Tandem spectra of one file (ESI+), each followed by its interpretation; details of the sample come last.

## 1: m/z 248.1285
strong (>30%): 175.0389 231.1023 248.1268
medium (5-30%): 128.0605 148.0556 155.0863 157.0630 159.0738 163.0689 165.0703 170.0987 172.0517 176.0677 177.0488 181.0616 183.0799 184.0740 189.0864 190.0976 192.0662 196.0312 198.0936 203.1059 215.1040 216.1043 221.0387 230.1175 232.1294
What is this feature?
The ion is C14H18NO3+. RT = 4.8 min

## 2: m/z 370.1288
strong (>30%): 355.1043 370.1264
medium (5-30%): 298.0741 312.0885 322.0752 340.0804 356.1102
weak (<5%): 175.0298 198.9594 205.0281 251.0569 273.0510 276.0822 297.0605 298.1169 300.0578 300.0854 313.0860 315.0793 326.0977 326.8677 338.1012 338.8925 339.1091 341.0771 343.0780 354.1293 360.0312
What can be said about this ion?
Best ion formula, uncertain: C20H20NO6+. (p = 0.60). RT = 4.9 min.
Peak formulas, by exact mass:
  370.1264 C20H20NO6+ (precursor)
  340.0804 C18H14NO6+ (C2H6 lost)
  338.1012 C19H16NO5+ (CH4O lost)
  312.0885 C17H14NO5+ (C3H6O lost)
  300.0854 C16H14NO5+ (C4H6O lost)

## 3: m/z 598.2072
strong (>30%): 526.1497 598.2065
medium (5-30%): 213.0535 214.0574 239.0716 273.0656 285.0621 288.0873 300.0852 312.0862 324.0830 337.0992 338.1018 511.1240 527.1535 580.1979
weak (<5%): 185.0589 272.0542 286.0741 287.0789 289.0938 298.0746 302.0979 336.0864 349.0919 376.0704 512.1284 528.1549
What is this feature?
Best ion formula, uncertain: C34H32NO9+. (p = 0.51). RT = 4.9 min.
Peak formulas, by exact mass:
  598.2065 C34H32NO9+ (precursor)
  580.1979 C34H30NO8+ (H2O lost)
  526.1497 C30H24NO8+ (C4H8O lost)
  338.1018 C19H16NO5+
  312.0862 C17H14NO5+
  302.0979 C23H12N+
  300.0852 C16H14NO5+
  288.0873 C15H14NO5+
  239.0716 C15H11O3+
  213.0535 C13H9O3+

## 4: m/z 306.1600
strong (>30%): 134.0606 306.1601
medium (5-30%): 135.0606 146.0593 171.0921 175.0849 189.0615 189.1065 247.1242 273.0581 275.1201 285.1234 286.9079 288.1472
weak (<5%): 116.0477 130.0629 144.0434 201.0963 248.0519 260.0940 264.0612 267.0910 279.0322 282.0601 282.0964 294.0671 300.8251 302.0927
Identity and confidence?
Likely formula C19H19N3O ([M+H]+, ion C19H20N3O+). A better scan would help confirm this. (p = 0.74). RT = 4.8 min.
Peak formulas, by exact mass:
  306.1601 C19H20N3O+ (precursor)
  288.1472 C19H18N3+ (H2O lost)
  247.1242 C17H15N2+ (C2H5NO lost)
  175.0849 C10H11N2O+
  171.0921 C11H11N2+
  146.0593 C9H8NO+
  134.0606 C8H8NO+
Candidates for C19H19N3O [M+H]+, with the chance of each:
  Goshuyuamide I, CNc1ccccc1C(=O)N1CCc2c([nH]c3ccccc23)C1 0.15
  CN1c2ccccc2C(=O)N2CCC3c4ccccc4NC3C21 0.04
  other 0.81

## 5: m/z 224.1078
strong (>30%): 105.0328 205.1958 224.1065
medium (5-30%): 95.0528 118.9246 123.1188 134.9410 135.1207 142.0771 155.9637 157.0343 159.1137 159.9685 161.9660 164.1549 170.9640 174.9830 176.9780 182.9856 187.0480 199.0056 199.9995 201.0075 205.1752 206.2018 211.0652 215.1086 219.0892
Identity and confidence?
The ion is C15H14NO+. A better scan would help confirm this. RT = 4.8 min

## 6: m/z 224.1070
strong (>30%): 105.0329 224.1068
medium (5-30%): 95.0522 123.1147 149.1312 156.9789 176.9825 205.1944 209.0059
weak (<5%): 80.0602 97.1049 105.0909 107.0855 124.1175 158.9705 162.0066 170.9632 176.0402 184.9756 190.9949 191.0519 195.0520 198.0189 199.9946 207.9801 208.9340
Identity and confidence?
The ion is C15H14NO+. A better scan would help confirm this. (p = 0.98). RT = 4.7 min.
Peak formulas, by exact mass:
  224.1068 C15H14NO+ (precursor)
  105.0329 C7H5O+

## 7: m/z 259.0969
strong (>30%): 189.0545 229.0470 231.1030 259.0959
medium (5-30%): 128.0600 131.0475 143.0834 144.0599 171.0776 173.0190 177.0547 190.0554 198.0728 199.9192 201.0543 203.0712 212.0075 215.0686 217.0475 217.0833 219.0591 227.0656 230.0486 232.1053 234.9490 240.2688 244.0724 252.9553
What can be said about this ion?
The ion is C15H15O4+. RT = 4.9 min

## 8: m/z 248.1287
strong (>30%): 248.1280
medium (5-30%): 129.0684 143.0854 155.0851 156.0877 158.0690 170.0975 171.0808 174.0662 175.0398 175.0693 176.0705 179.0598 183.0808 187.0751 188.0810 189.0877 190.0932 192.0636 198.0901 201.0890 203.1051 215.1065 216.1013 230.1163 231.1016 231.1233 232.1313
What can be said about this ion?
Likely formula C14H17NO3 ([M+H]+, ion C14H18NO3+). A better scan would help confirm this. (p = 0.86). RT = 4.8 min.
Peak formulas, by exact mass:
  248.1280 C14H18NO3+ (precursor)
  231.1016 C14H15O3+ (NH3 lost)
  230.1163 C14H16NO2+ (H2O lost)
  216.1013 C13H14NO2+ (CH4O lost)
  203.1051 C13H15O2+ (CH3NO lost)
  201.0890 C13H13O2+ (CH5NO lost)
  198.0901 C13H12NO+ (CH6O2 lost)
  192.0636 C10H10NO3+ (C4H8 lost)
  187.0751 C12H11O2+ (C2H7NO lost)
  183.0808 C13H11O+ (CH7NO2 lost)
  176.0705 C10H10NO2+ (C4H8O lost)
  175.0398 C10H7O3+ (C4H11N lost)
  171.0808 C12H11O+ (C2H7NO2 lost)
  170.0975 C12H12N+ (C2H6O3 lost)
  155.0851 C12H11+ (C2H7NO3 lost)
  143.0854 C11H11+
  129.0684 C10H9+

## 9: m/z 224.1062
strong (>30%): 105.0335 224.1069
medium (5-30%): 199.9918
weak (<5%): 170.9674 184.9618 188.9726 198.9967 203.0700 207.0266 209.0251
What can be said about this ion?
The ion is C15H14NO+. A better scan would help confirm this. (p = 0.98). RT = 4.7 min.
Peak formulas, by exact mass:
  224.1069 C15H14NO+ (precursor)
  105.0335 C7H5O+

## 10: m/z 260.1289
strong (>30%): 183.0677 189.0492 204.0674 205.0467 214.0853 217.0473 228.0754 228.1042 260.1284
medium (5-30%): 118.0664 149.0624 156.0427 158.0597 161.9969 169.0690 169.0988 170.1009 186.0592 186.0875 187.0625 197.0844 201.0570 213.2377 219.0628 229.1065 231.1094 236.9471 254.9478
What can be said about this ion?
Best ion formula, uncertain: C15H18NO3+. RT = 4.9 min

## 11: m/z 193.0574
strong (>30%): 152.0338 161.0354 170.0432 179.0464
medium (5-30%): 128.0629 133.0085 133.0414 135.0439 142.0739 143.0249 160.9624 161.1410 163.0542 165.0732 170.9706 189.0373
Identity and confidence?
Probably not a sample metabolite as such: calcium adduct ion, CaC6H17O2S+. (p = 0.60). RT = 4.7 min

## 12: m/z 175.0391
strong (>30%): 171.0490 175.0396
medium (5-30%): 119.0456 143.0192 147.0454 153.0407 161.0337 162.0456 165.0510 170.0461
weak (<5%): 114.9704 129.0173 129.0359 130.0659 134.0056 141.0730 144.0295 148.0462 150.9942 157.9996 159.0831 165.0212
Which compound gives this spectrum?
The ion is C10H7O3+. A better scan would help confirm this. RT = 4.8 min

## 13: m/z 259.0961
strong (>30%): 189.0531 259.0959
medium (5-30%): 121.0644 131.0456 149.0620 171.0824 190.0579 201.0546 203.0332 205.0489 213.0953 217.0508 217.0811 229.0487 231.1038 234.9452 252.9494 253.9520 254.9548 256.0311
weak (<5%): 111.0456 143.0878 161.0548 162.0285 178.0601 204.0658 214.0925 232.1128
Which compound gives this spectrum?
Likely formula C15H14O4 ([M+H]+, ion C15H15O4+). RT = 4.9 min

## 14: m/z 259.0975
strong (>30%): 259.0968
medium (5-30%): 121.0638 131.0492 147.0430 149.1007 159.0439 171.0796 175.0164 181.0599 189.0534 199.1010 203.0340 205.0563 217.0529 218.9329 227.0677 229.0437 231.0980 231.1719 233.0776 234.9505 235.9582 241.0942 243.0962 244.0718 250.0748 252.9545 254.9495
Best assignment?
Best ion formula, uncertain: C15H15O4+. RT = 4.9 min

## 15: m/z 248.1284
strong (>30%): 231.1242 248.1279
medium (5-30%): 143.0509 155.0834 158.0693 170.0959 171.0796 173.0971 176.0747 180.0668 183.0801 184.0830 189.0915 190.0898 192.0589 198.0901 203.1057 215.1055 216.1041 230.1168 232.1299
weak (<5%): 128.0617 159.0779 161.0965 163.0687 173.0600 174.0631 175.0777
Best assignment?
Best ion formula, uncertain: C14H18NO3+. (p = 0.87). RT = 4.8 min.
Peak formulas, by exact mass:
  248.1279 C14H18NO3+ (precursor)
  230.1168 C14H16NO2+ (H2O lost)
  203.1057 C13H15O2+ (CH3NO lost)
  198.0901 C13H12NO+ (CH6O2 lost)
  189.0915 C12H13O2+ (C2H5NO lost)
  183.0801 C13H11O+ (CH7NO2 lost)
  180.0668 C9H10NO3+ (C5H8 lost)
  173.0971 C12H13O+ (C2H5NO2 lost)
  173.0600 C11H9O2+ (C3H9NO lost)
  171.0796 C12H11O+ (C2H7NO2 lost)
  170.0959 C12H12N+ (C2H6O3 lost)
  161.0965 C11H13O+ (C3H5NO2 lost)

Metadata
Organism: Citrus sinensis
Acquired on: maXis 4G
Preparation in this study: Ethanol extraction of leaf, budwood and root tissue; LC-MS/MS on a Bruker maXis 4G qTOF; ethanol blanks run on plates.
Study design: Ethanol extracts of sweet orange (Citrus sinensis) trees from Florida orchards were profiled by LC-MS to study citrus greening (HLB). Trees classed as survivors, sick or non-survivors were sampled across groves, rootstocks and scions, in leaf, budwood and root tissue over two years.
Run details: disease rating: 0.5; material: Roots; strain: Parson Brown scion; setting: orchard grove; extract: ethanol; genotype: rootstock Sour Orange
Title: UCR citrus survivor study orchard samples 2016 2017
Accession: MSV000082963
